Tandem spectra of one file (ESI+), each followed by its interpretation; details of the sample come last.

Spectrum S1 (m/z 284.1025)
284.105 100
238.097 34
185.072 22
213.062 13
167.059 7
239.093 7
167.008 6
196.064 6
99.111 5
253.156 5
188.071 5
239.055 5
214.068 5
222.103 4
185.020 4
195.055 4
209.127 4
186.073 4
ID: Likely formula C15H13N3O3 ([M+H]+, ion C15H14N3O3+). Estimated probability 0.81. Retention 4.3 min.
Possible structures for C15H13N3O3 [M+H]+ (probability): 2-(9H-pyrido[3,4-b]indole-3-carbonylamino)propanoic acid, CC(NC(=O)c1cc2c(cn1)[nH]c1ccccc12)C(=O)O: 0.17 | not listed: 0.83
Peak assignments: 167.059 C11H7N2+ | 185.072 C11H9N2O+ | 188.071 C11H10NO2+ | 195.055 C12H7N2O+ | 222.103 C14H12N3+ | 238.097 C14H12N3O+ | 284.105 C15H14N3O3+ precursor

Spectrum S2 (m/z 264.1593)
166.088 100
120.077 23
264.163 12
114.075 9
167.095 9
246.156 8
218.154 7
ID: Tentatively Phe-C6:0, CCCCCC(=O)NC(Cc1ccccc1)C(=O)O (C15H21NO3, [M+H]+). Likely class: Carboxylic acids and derivatives. Estimated probability 0.64. Retention 4.3 min.
Possible structures for C15H21NO3 [M+H]+ (probability): Phe-C6:0, CCCCCC(=O)NC(Cc1ccccc1)C(=O)O: 0.64 | 2-(4-methylpentanoylamino)-3-phenylpropanoic acid, CC(C)CCC(=O)NC(Cc1ccccc1)C(=O)O: 0.07 | not listed: 0.29
Peak assignments: 166.088 C9H12NO2+ | 218.154 C14H20NO+

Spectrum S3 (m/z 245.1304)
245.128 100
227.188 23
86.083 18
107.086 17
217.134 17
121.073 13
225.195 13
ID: Best ion formula, uncertain: C14H17N2O2+. This scan alone may not settle the call. Estimated probability 0.77. Retention 4.3 min.
Peak assignments: 107.086 C8H11+ | 217.134 C13H17N2O+ | 245.128 C14H17N2O2+ precursor

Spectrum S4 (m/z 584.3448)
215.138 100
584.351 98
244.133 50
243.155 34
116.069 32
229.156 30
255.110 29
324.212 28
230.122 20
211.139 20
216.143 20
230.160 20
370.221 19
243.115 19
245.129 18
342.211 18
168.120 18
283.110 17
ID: Low-mass fragments fit 116.069 C5H10NO2+. Retention 4.3 min.

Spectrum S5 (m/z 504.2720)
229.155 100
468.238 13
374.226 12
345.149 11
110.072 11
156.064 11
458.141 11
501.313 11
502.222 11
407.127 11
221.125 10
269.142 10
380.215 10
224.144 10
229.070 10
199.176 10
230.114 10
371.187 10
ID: Best ion formula, uncertain: C26H38N3O7+. This scan alone may not settle the call. Estimated probability 0.75. Retention 4.4 min.
Possible structures for C26H37N3O7 [M+H]+ (probability): CCC(C)C(NC(=O)C1CCCN1C(=O)C(NC(=O)c1ccccc1OC(C)=O)C(C)CC)C(=O)O: 0.10 | not listed: 0.90
Peak assignments: 110.072 C5H8N3+ | 156.064 C7H10NO3+ | 224.144 C16H18N+ | 229.070 C10H13O6+ | 229.155 C11H21N2O3+ | 230.114 C9H16N3O4+ | 345.149 C23H21O3+ | 371.187 C22H27O5+ | 380.215 C19H30N3O5+

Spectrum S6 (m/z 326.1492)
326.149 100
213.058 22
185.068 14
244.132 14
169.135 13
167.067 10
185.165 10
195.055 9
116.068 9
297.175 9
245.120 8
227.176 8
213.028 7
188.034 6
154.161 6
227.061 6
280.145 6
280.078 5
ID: Likely formula C18H19N3O3 ([M+H]+, ion C18H20N3O3+). This scan alone may not settle the call. Estimated probability 0.76. Retention 4.4 min.
Peak assignments: 188.034 C10H6NO3+ | 195.055 C12H7N2O+ | 244.132 C15H18NO2+ | 280.145 C17H18N3O+ | 326.149 C18H20N3O3+ precursor

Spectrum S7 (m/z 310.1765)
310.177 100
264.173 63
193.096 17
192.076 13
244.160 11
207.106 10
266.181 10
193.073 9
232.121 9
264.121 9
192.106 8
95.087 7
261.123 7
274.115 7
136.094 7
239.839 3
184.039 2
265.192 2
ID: Best ion formula, uncertain: C15H24N3O4+. This ion alone may not settle the call. Estimated probability 0.59. Retention 4.4 min.
Peak assignments: 95.087 C7H11+ | 192.076 C9H10N3O2+ | 193.096 C10H13N2O2+ | 261.123 C14H17N2O3+ | 264.121 C14H18NO4+ | 264.173 C14H22N3O2+ | 310.177 C15H24N3O4+ precursor

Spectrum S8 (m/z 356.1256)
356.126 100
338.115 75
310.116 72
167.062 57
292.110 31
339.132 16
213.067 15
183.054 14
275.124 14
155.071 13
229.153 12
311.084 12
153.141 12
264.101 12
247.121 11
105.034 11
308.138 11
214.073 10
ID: Precursor loses H2O to 338.115, CH2O2 + H2O to 292.110. Retention 4.4 min.

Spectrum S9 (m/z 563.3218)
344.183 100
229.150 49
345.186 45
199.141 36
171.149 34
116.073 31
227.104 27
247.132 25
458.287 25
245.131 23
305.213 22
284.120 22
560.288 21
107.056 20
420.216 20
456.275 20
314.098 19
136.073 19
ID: Unknown. Retention 4.4 min.

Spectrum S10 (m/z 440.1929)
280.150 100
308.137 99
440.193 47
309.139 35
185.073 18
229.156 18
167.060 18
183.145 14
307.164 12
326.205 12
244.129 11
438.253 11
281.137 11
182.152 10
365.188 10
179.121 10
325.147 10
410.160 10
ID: Likely formula C22H25N5O5 ([M+H]+, ion C22H26N5O5+). This scan alone may not settle the call. Estimated probability 0.73. Retention 4.5 min.
Possible structures for C22H25N5O5 [M+H]+ (probability): CC(C)CC(NC(=O)c1cc2c(cn1)[nH]c1ccccc12)C(=O)NC(CC(N)=O)C(=O)O (in silico): 0.13 | not listed: 0.87
Peak assignments: 167.060 C11H7N2+ | 185.073 C11H9N2O+ | 244.129 C10H18N3O4+ | 307.164 C16H23N2O4+ | 440.193 C22H26N5O5+ precursor

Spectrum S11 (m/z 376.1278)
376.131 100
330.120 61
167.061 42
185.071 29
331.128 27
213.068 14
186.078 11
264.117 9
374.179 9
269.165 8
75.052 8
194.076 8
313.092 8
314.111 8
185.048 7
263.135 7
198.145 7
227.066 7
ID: Precursor loses CH2O2 to 330.120. Retention 4.5 min.

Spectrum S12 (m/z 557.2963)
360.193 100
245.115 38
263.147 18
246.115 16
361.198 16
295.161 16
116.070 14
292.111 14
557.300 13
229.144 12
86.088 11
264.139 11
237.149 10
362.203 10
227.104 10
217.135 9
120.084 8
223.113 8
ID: Likely formula C29H40N4O7 ([M+H]+, ion C29H41N4O7+). This scan alone may not settle the call. Estimated probability 0.75. Retention 4.5 min.
Peak assignments: 116.070 C5H10NO2+ | 217.135 C13H17N2O+ | 223.113 C16H15O+ | 237.149 C14H21O3+ | 264.139 C18H18NO+ | 295.161 C10H23N4O6+ | 557.300 C29H41N4O7+ precursor

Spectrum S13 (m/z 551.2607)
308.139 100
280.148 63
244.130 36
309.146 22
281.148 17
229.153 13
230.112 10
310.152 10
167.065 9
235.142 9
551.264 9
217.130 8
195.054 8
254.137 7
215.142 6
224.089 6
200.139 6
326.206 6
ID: Likely formula C28H34N6O6 ([M+H]+, ion C28H35N6O6+). Likely class: Carboxylic acids and derivatives. This scan alone may not settle the call. Estimated probability 0.87. Retention 4.5 min.
Peak assignments: 195.054 C12H7N2O+ | 200.139 C9H18N3O2+ | 215.142 C15H19O+ | 217.130 C8H17N4O3+ | 229.153 C11H21N2O3+ | 230.112 C9H16N3O4+ | 280.148 C10H22N3O6+ | 308.139 C18H18N3O2+ | 551.264 C28H35N6O6+ precursor

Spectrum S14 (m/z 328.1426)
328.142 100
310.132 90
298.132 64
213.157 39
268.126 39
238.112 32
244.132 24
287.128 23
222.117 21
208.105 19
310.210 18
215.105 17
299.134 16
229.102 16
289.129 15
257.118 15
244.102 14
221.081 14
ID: Precursor loses H2O to 310.132, CH2O to 298.132. Retention 4.6 min.

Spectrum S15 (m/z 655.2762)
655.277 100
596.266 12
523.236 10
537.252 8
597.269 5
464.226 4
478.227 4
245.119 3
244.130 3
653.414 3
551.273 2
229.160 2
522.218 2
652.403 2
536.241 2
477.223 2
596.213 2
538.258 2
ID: Precursor loses C5H8O4 to 523.236. Retention 4.6 min.

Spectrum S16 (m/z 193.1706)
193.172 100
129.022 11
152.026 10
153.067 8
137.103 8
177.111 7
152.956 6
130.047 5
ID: Best ion formula, uncertain: C12H21N2+. This scan alone may not settle the call. Retention 4.6 min.

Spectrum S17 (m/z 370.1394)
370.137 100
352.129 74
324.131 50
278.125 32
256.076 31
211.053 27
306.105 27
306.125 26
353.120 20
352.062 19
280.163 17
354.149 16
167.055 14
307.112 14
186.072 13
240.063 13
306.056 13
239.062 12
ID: Precursor loses H2O to 352.129, CH2O2 + H2O to 306.125. Retention 4.6 min.

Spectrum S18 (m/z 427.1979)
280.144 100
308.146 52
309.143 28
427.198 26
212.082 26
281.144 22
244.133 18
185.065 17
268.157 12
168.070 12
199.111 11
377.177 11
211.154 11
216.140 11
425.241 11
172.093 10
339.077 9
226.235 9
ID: Likely formula C22H26N4O5 ([M+H]+, ion C22H27N4O5+). This scan alone may not settle the call. Estimated probability 0.72. Retention 4.7 min.
Possible structures for C22H26N4O5 [M+H]+ (probability): CC(C)CC(NC(=O)c1cc2c(cn1)[nH]c1ccccc12)C(=O)NC(C(=O)O)C(C)O: 0.05 | CCC(C)C(NC(=O)c1cc2c(cn1)[nH]c1ccccc12)C(=O)NC(C(=O)O)C(C)O: 0.05 | not listed: 0.90
Peak assignments: 185.065 C6H9N4O3+ | 199.111 C14H15O+ | 211.154 C10H19N4O+ | 212.082 C12H10N3O+ | 216.140 C14H18NO+ | 244.133 C15H18NO2+ | 280.144 C17H18N3O+ | 308.146 C16H22NO5+ | 309.143 C15H21N2O5+ | 377.177 C18H25N4O5+ | 427.198 C22H27N4O5+ precursor

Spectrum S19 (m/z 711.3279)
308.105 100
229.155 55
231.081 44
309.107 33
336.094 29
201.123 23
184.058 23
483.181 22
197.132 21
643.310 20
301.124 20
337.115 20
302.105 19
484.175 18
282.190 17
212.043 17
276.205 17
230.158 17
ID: Unknown. Retention 4.8 min.

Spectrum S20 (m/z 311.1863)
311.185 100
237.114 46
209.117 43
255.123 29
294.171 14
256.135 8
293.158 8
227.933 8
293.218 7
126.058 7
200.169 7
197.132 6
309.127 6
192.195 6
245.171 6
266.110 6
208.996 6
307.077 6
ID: Best ion formula, uncertain: C17H27O5+. This scan alone may not settle the call. Retention 4.9 min.

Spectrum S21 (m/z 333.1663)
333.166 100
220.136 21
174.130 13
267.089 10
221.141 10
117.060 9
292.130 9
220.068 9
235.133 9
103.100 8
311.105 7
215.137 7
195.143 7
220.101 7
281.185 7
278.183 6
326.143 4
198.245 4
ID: Best ion formula, uncertain: C17H26NaO5+. This ion alone may not settle the call. Retention 4.9 min.

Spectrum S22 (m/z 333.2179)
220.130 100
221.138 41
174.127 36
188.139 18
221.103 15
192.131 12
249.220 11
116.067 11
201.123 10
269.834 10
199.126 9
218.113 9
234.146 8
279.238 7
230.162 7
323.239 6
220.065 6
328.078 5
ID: Likely formula C19H28N2O3 ([M+H]+, ion C19H29N2O3+). This scan alone may not settle the call. Estimated probability 0.71. Retention 4.9 min.
Peak assignments: 174.127 C12H16N+ | 201.123 C9H17N2O3+ | 234.146 C14H20NO2+ | 249.220 C17H29O+

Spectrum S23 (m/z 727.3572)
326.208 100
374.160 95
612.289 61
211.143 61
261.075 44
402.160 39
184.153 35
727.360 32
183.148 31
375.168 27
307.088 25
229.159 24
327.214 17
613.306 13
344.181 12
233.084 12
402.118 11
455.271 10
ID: Unassigned. Retention 4.9 min.

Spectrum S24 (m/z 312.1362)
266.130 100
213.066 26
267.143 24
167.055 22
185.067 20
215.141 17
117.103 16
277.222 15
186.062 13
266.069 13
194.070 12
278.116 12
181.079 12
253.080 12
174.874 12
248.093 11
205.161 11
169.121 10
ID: Best ion formula, uncertain: C17H18N3O3+. This scan alone may not settle the call. Retention 5.0 min.

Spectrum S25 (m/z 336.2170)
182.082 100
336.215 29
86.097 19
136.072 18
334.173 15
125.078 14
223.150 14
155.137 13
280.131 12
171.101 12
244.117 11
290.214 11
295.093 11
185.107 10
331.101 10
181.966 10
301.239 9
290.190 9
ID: Likely C10:0 N-Acyl Tyrosine, CCCCCCCCCC(=O)NC(Cc1ccc(O)cc1)C(=O)O or a close isomer (C19H29NO4, [M+H]+). Estimated probability 0.79. Retention 5.0 min.
Possible structures for C19H29NO4 [M+H]+ (probability): C10:0 N-Acyl Tyrosine, CCCCCCCCCC(=O)NC(Cc1ccc(O)cc1)C(=O)O: 0.39 | not listed: 0.61
Peak assignments: 86.097 C5H12N+ | 171.101 C9H15O3+ | 182.082 C9H12NO3+ | 223.150 C17H19+ | 290.214 C18H28NO2+ | 336.215 C19H30NO4+ precursor

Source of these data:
Organism or sample type: Staphylococcus epidermidis
Acquired on: maXis
Study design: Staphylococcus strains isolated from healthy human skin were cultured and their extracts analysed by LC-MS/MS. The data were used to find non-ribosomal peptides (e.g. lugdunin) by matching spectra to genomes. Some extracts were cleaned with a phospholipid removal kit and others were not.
Sample: setting: healthy human skin isolate; material: bacterial culture supernatant extract; medium: Tryptic Soy Broth; extract: methanol
Title: Staphylococcus healthy skin isolates
Accession: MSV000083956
